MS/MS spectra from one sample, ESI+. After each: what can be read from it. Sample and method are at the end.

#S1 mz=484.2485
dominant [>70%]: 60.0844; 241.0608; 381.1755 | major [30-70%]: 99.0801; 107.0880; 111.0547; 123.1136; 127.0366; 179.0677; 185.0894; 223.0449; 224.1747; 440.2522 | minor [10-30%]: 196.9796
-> No confident formula. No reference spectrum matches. Eluted at 1339 s.

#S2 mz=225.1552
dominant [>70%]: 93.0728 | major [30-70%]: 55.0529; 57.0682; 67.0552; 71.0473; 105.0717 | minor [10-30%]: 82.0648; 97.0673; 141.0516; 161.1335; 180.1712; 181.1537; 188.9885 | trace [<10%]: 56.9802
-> Low-mass fragments fit 57.0682 C4H9+, 55.0529 C4H7+. No confident formula. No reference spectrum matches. Eluted at 1329 s.

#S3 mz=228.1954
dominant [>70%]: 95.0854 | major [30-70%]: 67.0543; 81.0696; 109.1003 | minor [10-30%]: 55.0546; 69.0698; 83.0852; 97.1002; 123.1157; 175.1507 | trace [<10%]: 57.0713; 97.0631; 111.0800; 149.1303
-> The ion is C13H26NO2+. A better scan would help confirm this. Estimated probability 0.95. Eluted at 1338 s.
Peaks: 55.0546 C4H7+; 57.0713 C4H9+; 67.0543 C5H7+; 69.0698 C5H9+; 81.0696 C6H9+; 83.0852 C6H11+; 95.0854 C7H11+; 97.0631 C6H9O+; 97.1002 C7H13+; 109.1003 C8H13+; 111.0800 C7H11O+; 123.1157 C9H15+; 149.1303 C11H17+

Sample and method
Organism: Nocardia sp.
Mass spectrometer: 6530A Q-TOF LC/MS
Study design: Extracts of environmental Streptomyces and Nocardia actinobacterial isolates from Mexico were profiled by LC-MS/MS for natural products discovery. The design is a survey of isolates without treatment groups.
Strain: CC227C
Latitude and longitude as deposited: 26.59 N, 102.03 W
Title: Mexican Actinobacterial Isolates
